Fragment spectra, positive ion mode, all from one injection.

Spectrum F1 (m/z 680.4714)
269.003:13 439.202:24[C26H32O4P+] 495.265:99[C30H40O4P+ (C12H27N lost)] 496.270:24 497.277:9[C30H42O4P+ (C12H25N lost)] 551.328:100[C34H48O4P+ (C8H19N lost)] 552.336:32 553.336:9 607.390:83[C38H56O4P+ (C4H11N lost)] 608.392:41 609.397:10 663.455:73[C42H64O4P+ (NH3 lost)] 664.458:29 665.458:15
Identity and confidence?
Best ion formula, uncertain: C42H67NO4P+. Elutes at 9.7 min.

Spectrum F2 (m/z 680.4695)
186.996:17 269.000:29 383.138:11[C22H24O4P+] 439.200:25[C26H32O4P+] 495.267:100[C30H40O4P+ (C12H27N lost)] 496.269:53 497.276:16[C30H42O4P+ (C12H25N lost)] 551.330:82[C34H48O4P+ (C8H19N lost)] 552.336:58 607.392:87[C38H56O4P+ (C4H11N lost)] 608.395:23 663.454:60[C42H64O4P+ (NH3 lost)] 664.460:39 665.458:13
Best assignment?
Likely Tris(2,4-di-tert-butylphenyl)phosphate, CC(C)(C)c1ccc(OP(=O)(Oc2ccc(C(C)(C)C)cc2C(C)(C)C)Oc2ccc(C(C)(C)C)cc2C(C)(C)C)c(C(C)(C)C)c1 (C42H63O4P, [M+NH4]+). Elutes at 9.5 min.
Candidates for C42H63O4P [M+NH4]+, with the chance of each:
  Tris(2,4-di-tert-butylphenyl)phosphate, CC(C)(C)c1ccc(OP(=O)(Oc2ccc(C(C)(C)C)cc2C(C)(C)C)Oc2ccc(C(C)(C)C)cc2C(C)(C)C)c(C(C)(C)C)c1: 0.72
  none of these: 0.28

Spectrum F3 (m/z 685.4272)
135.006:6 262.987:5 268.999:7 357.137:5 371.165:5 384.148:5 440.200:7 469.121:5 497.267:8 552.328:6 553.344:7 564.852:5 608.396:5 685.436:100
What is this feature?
Best ion formula, uncertain: C42H63NaO4P+. Another ion of the same compound would help confirm this. Elutes at 8.8 min.

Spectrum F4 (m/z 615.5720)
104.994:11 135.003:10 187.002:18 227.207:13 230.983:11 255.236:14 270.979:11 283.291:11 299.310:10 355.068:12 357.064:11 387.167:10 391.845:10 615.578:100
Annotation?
Best ion formula, uncertain: C38H76N2NaO2+. Another ion of the same compound would help confirm this. Elutes at 9.7 min.

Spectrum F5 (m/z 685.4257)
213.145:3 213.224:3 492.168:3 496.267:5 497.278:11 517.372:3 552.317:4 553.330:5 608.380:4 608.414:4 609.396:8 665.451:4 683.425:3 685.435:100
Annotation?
Best ion formula, uncertain: C42H63NaO4P+. Another ion of the same compound would help confirm this. Elutes at 9.9 min.

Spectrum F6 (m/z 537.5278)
184.886:3 186.997:5 211.992:3 266.893:4 281.298:16[C18H37N2+] 282.282:100[C18H36NO+] 283.285:21 284.282:4 299.307:27[C18H39N2O+] 300.312:6 326.969:3 385.184:5 457.275:3 537.535:5[precursor]
Which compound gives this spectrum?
Best ion formula, uncertain: C34H69N2O2+. Likely class: Fatty Acyls. Elutes at 9.9 min.
Candidates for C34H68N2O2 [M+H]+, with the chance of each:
  N-[2-(hexadecanoylamino)ethyl]hexadecanamide, CCCCCCCCCCCCCCCC(=O)NCCNC(=O)CCCCCCCCCCCCCCC: 0.51
  none of these: 0.49

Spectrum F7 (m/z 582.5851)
187.000:7 280.271:6 281.298:25[C18H37N2+] 282.282:100[C18H36NO+] 283.285:25 284.281:5 299.309:53[C18H39N2O+] 300.317:15 357.253:5 533.338:5 537.479:5 537.534:27[C34H69N2O2+ (C2H7N lost)] 538.541:8 579.660:5
Best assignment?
[M+NH4]+ of C36H72N2O2; a weak lead is N-[2-(hexadecanoylamino)ethyl]octadecanamide, CCCCCCCCCCCCCCCCCC(=O)NCCNC(=O)CCCCCCCCCCCCCCC or something close to it. A better scan would help confirm this. Elutes at 9.8 min.
Candidates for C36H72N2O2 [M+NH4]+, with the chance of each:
  N-[2-(hexadecanoylamino)ethyl]octadecanamide, CCCCCCCCCCCCCCCCCC(=O)NCCNC(=O)CCCCCCCCCCCCCCC: 0.66
  none of these: 0.34

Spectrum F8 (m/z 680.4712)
186.996:10 269.001:22 439.205:11[C26H32O4P+] 440.201:11[C25H31NO4P+] 495.269:79[C30H40O4P+ (C12H27N lost)] 496.271:32 551.330:100[C34H48O4P+ (C8H19N lost)] 552.336:30 553.338:8 607.390:56[C38H56O4P+ (C4H11N lost)] 608.393:28 663.454:39[C42H64O4P+ (NH3 lost)] 664.457:23 665.471:11
Identity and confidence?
Best ion formula, uncertain: C42H67NO4P+. Likely class: Organic phosphoric acids and derivatives. Elutes at 8.7 min.

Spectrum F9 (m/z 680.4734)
186.996:19 439.203:45[C26H32O4P+] 495.266:93[C30H40O4P+ (C12H27N lost)] 495.323:11 496.266:29[C29H39NO4P+ (C13H28 lost)] 551.327:100[C34H48O4P+ (C8H19N lost)] 552.330:55 553.321:19 607.386:83[C38H56O4P+ (C4H11N lost)] 608.391:58[C37H55NO4P+ (C5H12 lost)] 609.410:12[C38H58O4P+ (C4H9N lost)] 663.452:79[C42H64O4P+ (NH3 lost)] 664.458:29 665.454:24
Best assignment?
Best ion formula, uncertain: C42H67NO4P+. Likely class: Organic phosphoric acids and derivatives. Elutes at 8.6 min.

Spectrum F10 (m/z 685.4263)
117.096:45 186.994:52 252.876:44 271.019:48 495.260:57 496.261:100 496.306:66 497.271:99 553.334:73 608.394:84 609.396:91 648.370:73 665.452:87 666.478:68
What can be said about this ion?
Best ion formula, uncertain: C42H63NaO4P+. Another ion of the same compound would help confirm this. Elutes at 9.9 min.

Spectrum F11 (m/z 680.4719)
269.000:22 439.204:27[C26H32O4P+] 440.208:11 495.267:84[C30H40O4P+ (C12H27N lost)] 496.269:42 551.330:100[C34H48O4P+ (C8H19N lost)] 552.333:43 553.344:14[C34H50O4P+ (C8H17N lost)] 607.392:77[C38H56O4P+ (C4H11N lost)] 608.394:40 609.400:13 663.454:60[C42H64O4P+ (NH3 lost)] 664.456:29 665.463:11
What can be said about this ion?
Best ion formula, uncertain: C42H67NO4P+. Elutes at 9.7 min.

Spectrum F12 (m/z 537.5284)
97.035:5 197.229:4 223.157:4 254.249:7[C16H32NO+] 267.004:4 281.297:25[C18H37N2+] 282.281:100[C18H36NO+] 283.283:24 284.282:5 293.990:4 299.307:19[C18H39N2O+] 300.312:7 388.800:4 497.273:4
What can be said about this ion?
[M+H]+ of C34H68N2O2; probably N-[2-(hexadecanoylamino)ethyl]hexadecanamide, CCCCCCCCCCCCCCCC(=O)NCCNC(=O)CCCCCCCCCCCCCCC or a near isomer. Elutes at 9.9 min.
Candidates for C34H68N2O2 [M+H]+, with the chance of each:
  N-[2-(hexadecanoylamino)ethyl]hexadecanamide, CCCCCCCCCCCCCCCC(=O)NCCNC(=O)CCCCCCCCCCCCCCC: 0.70
  none of these: 0.30

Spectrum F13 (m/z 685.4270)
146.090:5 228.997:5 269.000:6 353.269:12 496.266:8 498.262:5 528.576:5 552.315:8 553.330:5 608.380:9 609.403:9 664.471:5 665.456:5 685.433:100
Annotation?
Best ion formula, uncertain: C42H63NaO4P+. Another ion of the same compound would help confirm this. Elutes at 8.8 min.

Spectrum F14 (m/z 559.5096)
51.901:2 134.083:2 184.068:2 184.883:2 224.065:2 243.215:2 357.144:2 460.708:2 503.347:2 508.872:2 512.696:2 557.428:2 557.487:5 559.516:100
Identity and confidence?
Composition C34H68N2NaO2+; not identified further. Another ion of the same compound would help confirm this. Elutes at 9.9 min.

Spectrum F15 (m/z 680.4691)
268.999:11 439.207:22[C26H32O4P+] 495.266:100[C30H40O4P+ (C12H27N lost)] 496.270:48 497.277:7[C30H42O4P+ (C12H25N lost)] 551.331:97[C34H48O4P+ (C8H19N lost)] 552.330:40[C33H47NO4P+ (C9H20 lost)] 553.322:7 607.388:52[C38H56O4P+ (C4H11N lost)] 607.509:10 608.394:38 663.451:53[C42H64O4P+ (NH3 lost)] 664.457:25 665.454:11
Which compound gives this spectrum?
Best ion formula, uncertain: C42H67NO4P+. Elutes at 8.6 min.

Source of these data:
MS platform: impact
Extract: C18 solid-phase filter
Material: sea surface water
Method: injection 20 uL
Study: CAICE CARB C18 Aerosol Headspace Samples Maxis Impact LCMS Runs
Tags: CAICE
